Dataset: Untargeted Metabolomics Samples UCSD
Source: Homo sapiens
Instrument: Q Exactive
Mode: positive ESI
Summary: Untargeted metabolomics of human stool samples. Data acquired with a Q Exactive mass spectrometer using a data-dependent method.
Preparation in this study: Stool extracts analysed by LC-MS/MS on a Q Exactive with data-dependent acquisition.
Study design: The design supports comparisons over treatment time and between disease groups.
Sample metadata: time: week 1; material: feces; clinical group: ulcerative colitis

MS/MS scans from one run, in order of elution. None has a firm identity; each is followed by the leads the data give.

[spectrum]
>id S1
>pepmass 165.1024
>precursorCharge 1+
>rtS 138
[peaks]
- 84.960 (int. 99)
- 87.044 (int. 2)
- 96.081 (int. 1)
- 102.970 (int. 11)
- 110.060 (int. 6) C6H8NO+ loss of C3H5N
- 120.081 (int. 9) C8H10N+ loss of CH3NO
- 120.981 (int. 2)
- 124.076 (int. 100) C7H10NO+ loss of C2H3N
- 125.079 (int. 7)
- 125.084 (int. 30)
- 125.986 (int. 6)
- 126.087 (int. 2)
- 138.092 (int. 12) C8H12NO+ loss of HCN
- 142.967 (int. 2)
- 143.997 (int. 4)
- 148.112 (int. 1)
- 165.102 (int. 36) C9H13N2O+ precursor
-> Best ion formula, uncertain: C9H13N2O+.

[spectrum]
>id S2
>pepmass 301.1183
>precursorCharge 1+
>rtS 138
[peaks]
- 70.065 (int. 28) C4H8N+
- 72.081 (int. 25) C4H10N+
- 84.081 (int. 10) C5H10N+
- 86.096 (int. 50)
- 88.039 (int. 8) C3H6NO2+
- 89.060 (int. 16)
- 98.096 (int. 7) C6H12N+
- 108.044 (int. 6) C6H6NO+
- 116.071 (int. 4) C5H10NO2+
- 120.081 (int. 5) C8H10N+
- 124.076 (int. 6) C7H10NO+
- 129.103 (int. 10)
- 132.102 (int. 4)
- 133.086 (int. 10)
- 143.118 (int. 12)
- 144.102 (int. 100)
- 157.134 (int. 15)
- 171.113 (int. 4)
- 172.076 (int. 3)
- 180.102 (int. 5) C10H14NO2+
- 185.128 (int. 3)
- 189.123 (int. 4)
- 199.087 (int. 5) C12H11N2O+
- 200.071 (int. 26) C12H10NO2+
- 217.097 (int. 28) C12H13N2O2+ loss of C4H4O2
- 218.100 (int. 5)
- 231.113 (int. 6) C13H15N2O2+ loss of C3H2O2
- 241.097 (int. 16) C14H13N2O2+ loss of C2H4O2
- 242.081 (int. 9) C14H12NO3+ loss of C2H5NO
- 255.112 (int. 7)
- 259.108 (int. 80) C14H15N2O3+ loss of C2H2O
- 260.112 (int. 10)
- 265.097 (int. 4)
- 283.108 (int. 27) C16H15N2O3+ loss of H2O
- 283.174 (int. 4)
- 301.118 (int. 72) C16H17N2O4+ precursor
-> Likely formula C16H16N2O4 ([M+H]+, ion C16H17N2O4+). Class: Benzene and substituted derivatives.
Structure candidates for C16H16N2O4 [M+H]+, most likely first: CC(=O)Nc1ccc(O)c(-c2cc(NC(C)=O)ccc2O)c1 0.27; CC(=O)Nc1cc(-c2ccc(O)c(NC(C)=O)c2)ccc1O 0.15; CC(=O)c1ccc(O)c(-c2cc(C(C)=O)c(N)c(N)c2O)c1 0.05; something else 0.53

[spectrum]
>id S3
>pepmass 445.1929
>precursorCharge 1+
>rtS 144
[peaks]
- 69.070 (int. 10) C5H9+
- 70.029 (int. 80) C3H4NO+
- 70.065 (int. 50) C4H8N+
- 72.081 (int. 39) C4H10N+
- 74.060 (int. 12) C3H8NO+
- 84.081 (int. 17) C5H10N+
- 86.097 (int. 100) C5H12N+
- 87.055 (int. 10) C3H7N2O+
- 102.055 (int. 9) C4H8NO2+
- 110.071 (int. 9) C5H8N3+
- 115.050 (int. 18) C4H7N2O2+
- 120.081 (int. 8) C8H10N+
- 129.102 (int. 19) C6H13N2O+
- 136.076 (int. 9) C8H10NO+
- 138.092 (int. 9) C8H12NO+
- 155.118 (int. 34) C8H15N2O+
- 166.087 (int. 9) C9H12NO2+
- 173.129 (int. 13) C8H17N2O2+
- 183.113 (int. 84) C9H15N2O2+
- 201.124 (int. 15) C9H17N2O3+
- 212.067 (int. 27) C8H10N3O4+
- 215.139 (int. 22) C10H19N2O3+
- 225.123 (int. 8) C11H17N2O3+
- 229.154 (int. 13) C11H21N2O3+
- 230.159 (int. 8)
- 243.134 (int. 10) C11H19N2O4+
- 252.134 (int. 11) C12H18N3O3+
- 266.150 (int. 9) C13H20N3O3+
- 280.129 (int. 59) C13H18N3O4+
- 298.140 (int. 100) C13H20N3O5+
- 299.143 (int. 15)
- 312.155 (int. 16) C14H22N3O5+
- 381.177 (int. 10) C17H25N4O6+ loss of CH2O2 + H2O
- 399.187 (int. 12) C17H27N4O7+ loss of CH2O2
- 409.171 (int. 9) C18H25N4O7+ loss of 2 H2O
- 427.183 (int. 13) C18H27N4O8+ loss of H2O
-> Best ion formula, uncertain: C18H29N4O9+.

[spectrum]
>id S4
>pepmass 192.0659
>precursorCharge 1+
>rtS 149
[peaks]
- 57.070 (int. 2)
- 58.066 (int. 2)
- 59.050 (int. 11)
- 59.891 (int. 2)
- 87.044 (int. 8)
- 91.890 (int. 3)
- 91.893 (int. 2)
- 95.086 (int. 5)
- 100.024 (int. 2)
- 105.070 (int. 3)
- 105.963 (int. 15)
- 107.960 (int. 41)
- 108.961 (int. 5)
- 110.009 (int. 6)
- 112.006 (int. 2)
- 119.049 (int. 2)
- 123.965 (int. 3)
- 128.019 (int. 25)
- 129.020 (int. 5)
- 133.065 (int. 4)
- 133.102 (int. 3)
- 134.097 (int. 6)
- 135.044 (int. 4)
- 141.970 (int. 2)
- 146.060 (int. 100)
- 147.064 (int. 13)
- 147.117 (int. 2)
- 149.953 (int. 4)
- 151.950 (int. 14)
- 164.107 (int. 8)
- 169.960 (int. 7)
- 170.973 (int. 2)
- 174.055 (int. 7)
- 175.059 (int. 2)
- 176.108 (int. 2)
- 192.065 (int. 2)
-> Likely formula C10H9NO3 ([M+H]+, ion C10H10NO3+).

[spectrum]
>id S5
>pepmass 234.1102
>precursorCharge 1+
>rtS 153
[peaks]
- 71.049 (int. 1) C4H7O+
- 72.081 (int. 3) C4H10N+
- 73.084 (int. 1)
- 86.097 (int. 2) C5H12N+
- 87.100 (int. 1)
- 95.045 (int. 1)
- 95.086 (int. 1) C7H11+
- 97.065 (int. 2) C6H9O+
- 100.039 (int. 1) C4H6NO2+
- 100.044 (int. 1)
- 105.003 (int. 3)
- 107.086 (int. 2) C8H11+
- 110.072 (int. 1)
- 111.056 (int. 2)
- 120.081 (int. 3) C8H10N+
- 124.076 (int. 2) C7H10NO+
- 125.096 (int. 5) C8H13O+
- 135.081 (int. 1) C9H11O+ loss of C2H6NNaO2
- 136.076 (int. 23) C8H10NO+ loss of C3H7NaO2
- 137.079 (int. 2)
- 146.865 (int. 1)
- 153.091 (int. 24) C9H13O2+ loss of C2H4NNaO
- 154.095 (int. 4)
- 155.070 (int. 2) C8H11O3+ loss of C3H6NNa
- 162.090 (int. 1) C8H13NNaO+ loss of C3H4O2
- 179.056 (int. 2)
- 181.086 (int. 9) C10H13O3+ loss of CH4NNa
- 189.040 (int. 2)
- 192.995 (int. 1)
- 193.872 (int. 1)
- 199.097 (int. 7)
- 203.986 (int. 1)
- 206.118 (int. 2)
- 207.051 (int. 3)
- 217.107 (int. 2)
- 234.110 (int. 100) C11H17NNaO3+ precursor
-> Best ion formula, uncertain: C11H17NNaO3+.

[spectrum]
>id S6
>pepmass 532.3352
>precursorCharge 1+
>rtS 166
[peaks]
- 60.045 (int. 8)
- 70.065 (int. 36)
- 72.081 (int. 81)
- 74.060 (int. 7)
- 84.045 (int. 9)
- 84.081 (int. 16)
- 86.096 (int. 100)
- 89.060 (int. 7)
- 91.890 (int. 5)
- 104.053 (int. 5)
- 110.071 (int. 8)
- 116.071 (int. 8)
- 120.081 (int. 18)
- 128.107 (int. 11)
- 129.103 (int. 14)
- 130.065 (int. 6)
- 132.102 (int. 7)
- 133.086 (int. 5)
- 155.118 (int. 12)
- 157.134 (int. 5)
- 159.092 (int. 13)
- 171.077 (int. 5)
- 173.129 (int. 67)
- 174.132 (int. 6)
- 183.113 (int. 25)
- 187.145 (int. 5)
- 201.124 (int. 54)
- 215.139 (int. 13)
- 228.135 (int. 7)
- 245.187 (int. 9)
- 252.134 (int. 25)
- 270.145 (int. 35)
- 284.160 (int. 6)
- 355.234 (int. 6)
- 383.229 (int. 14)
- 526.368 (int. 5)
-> Small ions: 173.129 C8H17N2O2+, 171.077 C7H11N2O3+, 159.092 C10H11N2+, 155.118 C8H15N2O+, 133.086 C6H13O3+, 132.102 C6H14NO2+, 130.065 C9H8N+, 129.103 C6H13N2O+, 128.107 C7H14NO+, 120.081 C8H10N+, 116.071 C5H10NO2+, 110.071 C5H8N3+, 89.060 C4H9O2+, 86.096 C5H12N+, 84.081 C5H10N+, 84.045 C4H6NO+, 74.060 C3H8NO+, 72.081 C4H10N+, 70.065 C4H8N+, 60.045 C2H6NO+. Commonly read as 120.081 (phenylalanine immonium), 86.096 (leucine or isoleucine immonium), 84.081 (lysine or pipecolate immonium), though other structures fit.

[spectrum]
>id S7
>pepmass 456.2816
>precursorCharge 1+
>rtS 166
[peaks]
- 70.065 (int. 35) C4H8N+
- 72.081 (int. 11) C4H10N+
- 84.081 (int. 4)
- 86.096 (int. 54) C5H12N+
- 110.071 (int. 17) C5H8N3+
- 120.081 (int. 4) C8H10N+
- 124.076 (int. 13) C7H10NO+
- 129.103 (int. 4)
- 130.066 (int. 2)
- 132.102 (int. 2)
- 136.076 (int. 3)
- 138.092 (int. 2)
- 141.103 (int. 3)
- 155.118 (int. 3)
- 156.077 (int. 54) C6H10N3O2+
- 180.102 (int. 100) C10H14NO2+
- 183.113 (int. 6) C9H15N2O2+
- 183.150 (int. 4)
- 186.124 (int. 7) C8H16N3O2+
- 195.077 (int. 3)
- 200.140 (int. 16) C9H18N3O2+
- 202.085 (int. 4)
- 204.063 (int. 2)
- 211.108 (int. 3)
- 214.119 (int. 5) C9H16N3O3+
- 228.134 (int. 16) C10H18N3O3+
- 229.155 (int. 50) C11H21N2O3+
- 230.158 (int. 6)
- 231.160 (int. 2)
- 231.170 (int. 6) C11H23N2O3+
- 252.170 (int. 2)
- 294.161 (int. 4) C18H20N3O+
- 303.170 (int. 51)
- 325.152 (int. 2)
- 327.203 (int. 2)
- 439.188 (int. 2)
-> Likely formula C21H37N5O6 ([M+H]+, ion C21H38N5O6+). This scan alone may not settle the call.

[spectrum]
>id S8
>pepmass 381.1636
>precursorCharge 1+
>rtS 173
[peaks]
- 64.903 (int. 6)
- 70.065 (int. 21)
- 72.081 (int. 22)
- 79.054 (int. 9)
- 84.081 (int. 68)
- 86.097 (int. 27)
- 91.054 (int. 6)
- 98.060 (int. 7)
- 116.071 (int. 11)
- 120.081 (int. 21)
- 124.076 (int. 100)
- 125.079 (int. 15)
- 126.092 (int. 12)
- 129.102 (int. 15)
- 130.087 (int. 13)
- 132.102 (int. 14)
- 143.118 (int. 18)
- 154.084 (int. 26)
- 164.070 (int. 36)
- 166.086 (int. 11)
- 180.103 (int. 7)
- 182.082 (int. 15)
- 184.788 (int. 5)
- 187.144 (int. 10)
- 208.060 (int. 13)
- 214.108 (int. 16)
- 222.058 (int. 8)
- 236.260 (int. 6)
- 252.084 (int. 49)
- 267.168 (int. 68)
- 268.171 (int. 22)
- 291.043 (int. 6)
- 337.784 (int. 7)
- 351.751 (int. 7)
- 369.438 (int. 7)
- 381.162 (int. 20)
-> Small ions: 143.118 C7H15N2O+, 132.102 C6H14NO2+, 130.087 C6H12NO2+, 129.102 C6H13N2O+, 126.092 C7H12NO+, 124.076 C7H10NO+, 120.081 C8H10N+, 116.071 C5H10NO2+, 98.060 C5H8NO+, 91.054 C7H7+, 86.097 C5H12N+, 84.081 C5H10N+, 79.054 C6H7+, 72.081 C4H10N+, 70.065 C4H8N+. Commonly read as 120.081 (phenylalanine immonium), 86.097 (leucine or isoleucine immonium), 84.081 (lysine or pipecolate immonium), though other structures fit.

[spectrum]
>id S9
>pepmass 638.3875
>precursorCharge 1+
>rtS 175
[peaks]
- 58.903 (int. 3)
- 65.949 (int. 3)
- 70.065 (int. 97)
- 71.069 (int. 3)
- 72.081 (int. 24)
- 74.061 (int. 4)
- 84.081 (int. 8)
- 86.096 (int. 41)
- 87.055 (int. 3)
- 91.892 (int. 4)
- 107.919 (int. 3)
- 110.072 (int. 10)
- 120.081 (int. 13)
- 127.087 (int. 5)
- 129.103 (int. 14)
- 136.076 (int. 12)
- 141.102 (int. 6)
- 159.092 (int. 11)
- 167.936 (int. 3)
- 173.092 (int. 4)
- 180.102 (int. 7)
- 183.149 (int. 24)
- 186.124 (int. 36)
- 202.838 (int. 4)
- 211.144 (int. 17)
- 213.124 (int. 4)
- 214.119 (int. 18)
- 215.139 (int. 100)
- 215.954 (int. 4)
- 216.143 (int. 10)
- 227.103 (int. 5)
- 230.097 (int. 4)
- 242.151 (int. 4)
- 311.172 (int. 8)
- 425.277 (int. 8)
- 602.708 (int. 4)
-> Small ions: 159.092 C10H11N2+, 141.102 C7H13N2O+, 136.076 C8H10NO+, 129.103 C6H13N2O+, 120.081 C8H10N+, 110.072 C5H8N3+, 86.096 C5H12N+, 84.081 C5H10N+, 72.081 C4H10N+, 70.065 C4H8N+. Commonly read as 86.096 (leucine or isoleucine immonium), 70.065 (proline immonium), though other structures fit.

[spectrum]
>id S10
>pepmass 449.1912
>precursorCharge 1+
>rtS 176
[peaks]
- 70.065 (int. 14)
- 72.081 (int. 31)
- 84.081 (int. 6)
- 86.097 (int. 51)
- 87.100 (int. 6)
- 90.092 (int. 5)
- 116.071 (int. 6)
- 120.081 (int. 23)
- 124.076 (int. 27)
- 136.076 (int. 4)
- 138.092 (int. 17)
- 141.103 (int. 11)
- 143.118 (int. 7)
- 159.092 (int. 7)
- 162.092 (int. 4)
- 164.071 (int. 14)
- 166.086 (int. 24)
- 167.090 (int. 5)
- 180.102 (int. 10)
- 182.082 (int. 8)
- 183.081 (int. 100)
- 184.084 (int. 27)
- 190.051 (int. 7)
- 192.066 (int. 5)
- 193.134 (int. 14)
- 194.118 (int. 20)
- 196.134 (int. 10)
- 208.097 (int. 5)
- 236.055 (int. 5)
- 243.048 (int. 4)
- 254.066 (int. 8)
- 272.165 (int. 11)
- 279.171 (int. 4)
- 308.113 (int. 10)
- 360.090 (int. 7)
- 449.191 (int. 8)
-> Candidate ion formulas, none certain: C22H29N2O8+ (100% of fragment height). Small ions: 159.092 C10H11N2+, 143.118 C7H15N2O+, 141.103 C7H13N2O+, 138.092 C8H12NO+, 124.076 C7H10NO+, 120.081 C8H10N+, 116.071 C5H10NO2+, 86.097 C5H12N+, 84.081 C5H10N+, 72.081 C4H10N+, 70.065 C4H8N+. Commonly read as 120.081 (phenylalanine immonium), 86.097 (leucine or isoleucine immonium), though other structures fit.

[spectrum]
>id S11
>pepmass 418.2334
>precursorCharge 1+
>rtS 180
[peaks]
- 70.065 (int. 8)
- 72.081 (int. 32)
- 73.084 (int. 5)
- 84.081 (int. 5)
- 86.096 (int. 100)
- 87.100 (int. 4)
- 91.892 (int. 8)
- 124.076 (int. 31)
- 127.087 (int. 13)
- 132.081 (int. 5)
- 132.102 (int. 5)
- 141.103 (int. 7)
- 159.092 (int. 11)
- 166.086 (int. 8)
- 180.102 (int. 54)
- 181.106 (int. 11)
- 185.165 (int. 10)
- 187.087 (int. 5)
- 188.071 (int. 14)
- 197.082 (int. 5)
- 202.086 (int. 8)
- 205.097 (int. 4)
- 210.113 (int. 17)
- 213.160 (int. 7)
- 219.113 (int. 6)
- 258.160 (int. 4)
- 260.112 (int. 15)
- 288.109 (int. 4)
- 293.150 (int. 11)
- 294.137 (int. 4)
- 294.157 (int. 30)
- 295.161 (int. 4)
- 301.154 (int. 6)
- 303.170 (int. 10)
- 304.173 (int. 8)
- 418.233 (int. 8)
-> Candidate ion formulas, none certain: C22H32N3O5+ (88% of fragment height). If right, neutral C22H31N3O5, [M+H]+. Assuming C22H32N3O5+: fragment formulas: 303.170 C17H23N2O3+, 293.150 C15H21N2O4+, 219.113 C12H15N2O2+, 213.160 C11H21N2O2+, 210.113 C11H16NO3+, 205.097 C11H13N2O2+, 202.086 C12H12NO2+, 197.082 C10H13O4+, 188.071 C11H10NO2+, 187.087 C11H11N2O+, 185.165 C10H21N2O+, 180.102 C10H14NO2+, 166.086 C9H12NO2+, 159.092 C10H11N2+, 141.103 C7H13N2O+, 132.102 C6H14NO2+, 132.081 C9H10N+, 127.087 C6H11N2O+, 124.076 C7H10NO+, 86.096 C5H12N+, 84.081 C5H10N+, 72.081 C4H10N+, 70.065 C4H8N+.

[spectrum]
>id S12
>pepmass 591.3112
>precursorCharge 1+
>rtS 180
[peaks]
- 70.065 (int. 41) C4H8N+
- 72.081 (int. 17) C4H10N+
- 84.044 (int. 7) C4H6NO+
- 84.081 (int. 7) C5H10N+
- 86.096 (int. 100) C5H12N+
- 89.060 (int. 8) C4H9O2+
- 91.892 (int. 5)
- 110.071 (int. 6) C5H8N3+
- 120.081 (int. 21) C8H10N+
- 129.102 (int. 9) C6H13N2O+
- 136.076 (int. 29) C8H10NO+
- 143.118 (int. 7) C7H15N2O+
- 151.048 (int. 7) C5H8N2NaO2+
- 152.032 (int. 9) C5H7NNaO3+
- 159.092 (int. 7) C10H11N2+
- 169.059 (int. 12) C5H10N2NaO3+
- 169.134 (int. 7) C9H17N2O+
- 173.129 (int. 6) C8H17N2O2+
- 180.102 (int. 8) C10H14NO2+
- 198.059 (int. 7)
- 199.181 (int. 28) C11H23N2O+
- 201.124 (int. 7) C9H17N2O3+
- 215.140 (int. 6) C10H19N2O3+
- 227.175 (int. 38) C12H23N2O2+
- 229.155 (int. 6) C11H21N2O3+
- 249.160 (int. 12) C14H21N2O2+
- 253.119 (int. 11) C12H17N2O4+
- 333.153 (int. 10) C14H22N4NaO4+
- 340.259 (int. 6)
- 343.165 (int. 12) C19H23N2O4+
- 361.149 (int. 7) C15H22N4NaO5+
- 362.133 (int. 7) C15H21N3NaO6+
- 379.158 (int. 49)
- 446.238 (int. 10) C20H33N5NaO5+
- 492.243 (int. 21) C21H35N5NaO7+ loss of C5H9NO
- 591.310 (int. 35) C26H44N6NaO8+ precursor
-> Likely formula C26H44N6O8 ([M+Na]+, ion C26H44N6NaO8+). Another ion of the same compound would help confirm this.

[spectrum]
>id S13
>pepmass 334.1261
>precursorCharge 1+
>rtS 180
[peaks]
- 58.065 (int. 1) C3H8N+
- 81.070 (int. 1) C6H9+
- 86.096 (int. 3) C5H12N+
- 91.892 (int. 2)
- 97.065 (int. 2) C6H9O+
- 109.101 (int. 1) C8H13+
- 120.081 (int. 2) C8H10N+
- 124.076 (int. 3) C7H10NO+
- 126.092 (int. 21) C7H12NO+
- 129.052 (int. 1) C4H10NaO3+
- 131.166 (int. 1)
- 136.037 (int. 1) C5H7NNaO2+
- 139.076 (int. 1) C8H11O2+
- 147.065 (int. 1) C6H11O4+
- 150.055 (int. 1) C8H8NO2+
- 160.073 (int. 2) C8H11NNaO+
- 164.071 (int. 3) C9H10NO2+
- 166.086 (int. 2) C9H12NO2+
- 180.102 (int. 4) C10H14NO2+
- 190.084 (int. 3) C9H13NNaO2+
- 192.066 (int. 2) C10H10NO3+
- 197.042 (int. 3) C7H10NaO5+
- 208.097 (int. 5) C11H14NO3+
- 234.110 (int. 8) C11H17NNaO3+
- 236.089 (int. 20) C10H15NNaO4+ loss of C5H6O2
- 243.112 (int. 2)
- 257.128 (int. 7)
- 266.076 (int. 2)
- 285.123 (int. 23)
- 286.127 (int. 5)
- 287.139 (int. 3)
- 302.149 (int. 2)
- 316.115 (int. 11) C15H19NNaO5+ loss of H2O
- 317.119 (int. 3)
- 317.149 (int. 5)
- 334.126 (int. 100) C15H21NNaO6+ precursor
-> Best ion formula, uncertain: C15H21NNaO6+. This scan alone may not settle the call.
Structure candidates for C15H21NO6 [M+Na]+, most likely first: Domoic acid, CC(=CC=CC(C)C(=O)O)C1CNC(C(=O)O)C1CC(=O)O 0.23; something else 0.77

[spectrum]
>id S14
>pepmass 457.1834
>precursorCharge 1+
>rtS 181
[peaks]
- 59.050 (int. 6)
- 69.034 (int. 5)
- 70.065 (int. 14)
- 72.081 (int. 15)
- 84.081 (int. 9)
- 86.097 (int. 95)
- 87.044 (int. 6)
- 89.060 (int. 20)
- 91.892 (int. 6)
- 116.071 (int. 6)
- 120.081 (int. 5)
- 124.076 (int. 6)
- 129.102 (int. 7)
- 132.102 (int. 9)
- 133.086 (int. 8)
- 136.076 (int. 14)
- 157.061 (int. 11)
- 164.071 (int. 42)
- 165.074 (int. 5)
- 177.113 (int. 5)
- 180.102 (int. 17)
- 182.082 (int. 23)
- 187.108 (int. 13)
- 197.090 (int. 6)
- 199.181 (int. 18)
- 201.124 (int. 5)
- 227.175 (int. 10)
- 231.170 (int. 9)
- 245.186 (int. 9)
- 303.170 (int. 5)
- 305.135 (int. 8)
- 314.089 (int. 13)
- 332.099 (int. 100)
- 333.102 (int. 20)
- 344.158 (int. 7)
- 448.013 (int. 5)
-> Candidate ion formulas, none certain: C21H25N6O6+ (95% of fragment height). If right, neutral C21H24N6O6, [M+H]+. Assuming C21H25N6O6+: main product ions: 332.099 C14H14N5O5+, 314.089 C14H12N5O4+, 305.135 C13H17N6O3+, 303.170 C17H23N2O3+, 201.124 C9H17N2O3+, 187.108 C8H15N2O3+, 182.082 C9H12NO3+, 180.102 C10H14NO2+, 164.071 C9H10NO2+, 157.061 C6H9N2O3+, 136.076 C8H10NO+, 132.102 C6H14NO2+, 129.102 C6H13N2O+, 124.076 C7H10NO+, 120.081 C8H10N+, 116.071 C5H10NO2+, 87.044 C4H7O2+, 86.097 C5H12N+, 84.081 C5H10N+, 72.081 C4H10N+, 70.065 C4H8N+, 69.034 C4H5O+, 59.050 C3H7O+.

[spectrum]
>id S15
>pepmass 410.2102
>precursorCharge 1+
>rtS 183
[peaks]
- 56.050 (int. 13) C3H6N+
- 61.011 (int. 3)
- 70.065 (int. 12) C4H8N+
- 72.081 (int. 9) C4H10N+
- 86.096 (int. 20) C5H12N+
- 87.044 (int. 3)
- 91.890 (int. 4)
- 91.892 (int. 5)
- 104.053 (int. 52) C4H10NS+
- 120.081 (int. 86) C8H10N+
- 121.084 (int. 6)
- 124.076 (int. 9) C7H10NO+
- 130.065 (int. 7) C9H8N+
- 132.081 (int. 15) C9H10N+
- 132.102 (int. 6) C6H14NO2+
- 133.085 (int. 3)
- 136.076 (int. 5) C8H10NO+
- 158.097 (int. 4) C11H12N+
- 166.086 (int. 4)
- 172.116 (int. 6) C9H18NS+
- 177.102 (int. 4)
- 180.102 (int. 6) C10H14NO2+
- 180.214 (int. 3)
- 203.118 (int. 8) C12H15N2O+
- 206.100 (int. 37) C12H16NS+
- 207.103 (int. 4)
- 217.137 (int. 14) C10H21N2OS+
- 219.149 (int. 4) C13H19N2O+
- 251.121 (int. 100) C13H19N2OS+
- 252.125 (int. 17)
- 263.139 (int. 5) C14H19N2O3+
- 279.116 (int. 29) C14H19N2O2S+
- 279.171 (int. 28) C15H23N2O3+
- 280.087 (int. 3)
- 280.173 (int. 5)
- 353.233 (int. 3)
-> Likely formula C20H31N3O4S ([M+H]+, ion C20H32N3O4S+).
Structure candidates for C20H31N3O4S [M+H]+, most likely first: Met-Phe-Leu, CSCCC(N)C(=O)NC(Cc1ccccc1)C(=O)NC(CC(C)C)C(=O)O 0.30; Met-Phe-Ile, CCC(C)C(NC(=O)C(Cc1ccccc1)NC(=O)C(N)CCSC)C(=O)O 0.06; something else 0.64

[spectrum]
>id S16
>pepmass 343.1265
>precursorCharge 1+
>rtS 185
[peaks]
- 55.051 (int. 2)
- 72.081 (int. 2)
- 81.070 (int. 2)
- 84.081 (int. 2)
- 86.096 (int. 10) C5H12N+
- 89.060 (int. 18) C4H9O2+
- 91.890 (int. 3)
- 112.076 (int. 2)
- 116.071 (int. 4)
- 124.076 (int. 5) C7H10NO+
- 128.856 (int. 2)
- 133.086 (int. 11) C6H13O3+
- 158.117 (int. 4) C8H16NO2+
- 161.096 (int. 2)
- 180.102 (int. 4) C10H14NO2+
- 188.236 (int. 3)
- 202.085 (int. 11) C10H13NNaO2+
- 208.097 (int. 6) C11H14NO3+
- 281.126 (int. 51) C15H18N2NaO2+ loss of CH2O3
- 282.129 (int. 10)
- 293.075 (int. 2)
- 307.188 (int. 3)
- 318.658 (int. 2)
- 325.116 (int. 100) C16H18N2NaO4+ loss of H2O
- 325.151 (int. 5)
- 326.101 (int. 4)
- 326.119 (int. 26)
- 327.201 (int. 6)
- 343.126 (int. 89) C16H20N2NaO5+ precursor
-> Best ion formula, uncertain: C16H20N2NaO5+.
Structure candidates for C16H20N2O5 [M+Na]+, most likely first: Cc1ncc(Cc2nc(C)c(O)c(CO)c2CO)c(CO)c1O 0.06; Cc1ncc(CO)c(Cc2nc(C)c(O)c(CO)c2CO)c1O 0.06; something else 0.88
